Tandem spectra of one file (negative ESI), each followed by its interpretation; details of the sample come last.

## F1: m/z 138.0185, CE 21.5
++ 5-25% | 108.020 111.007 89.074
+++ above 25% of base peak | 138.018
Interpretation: Likely inorganic or metal-containing ion. A better scan would help confirm this. Estimated probability 0.78. Retention 39.8 min.

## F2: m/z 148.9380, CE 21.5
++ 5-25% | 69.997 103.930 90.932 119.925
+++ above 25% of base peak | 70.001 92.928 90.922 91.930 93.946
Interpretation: Likely inorganic or metal-containing ion. Estimated probability 0.80. The spectrum may be mixed. Retention 39.9 min.

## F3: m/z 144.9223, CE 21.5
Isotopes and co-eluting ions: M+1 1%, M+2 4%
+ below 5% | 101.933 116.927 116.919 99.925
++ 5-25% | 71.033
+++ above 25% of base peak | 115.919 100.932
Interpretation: Likely inorganic or metal-containing ion. Estimated probability 0.80. Retention 39.9 min.

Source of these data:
Organism or sample type: Solanum lycopersicum
Instrument: Thermo Q Exactive Plus Orbitrap
Preparation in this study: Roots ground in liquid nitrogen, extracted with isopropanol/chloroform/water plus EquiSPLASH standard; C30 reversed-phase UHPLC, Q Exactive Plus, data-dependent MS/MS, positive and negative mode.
Treatment: hypoxia (48 h waterlogging)
Material: roots
Method: C30 reversed phase, negative mode
Extract: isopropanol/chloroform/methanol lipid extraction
Strain: Moneymaker
Dataset: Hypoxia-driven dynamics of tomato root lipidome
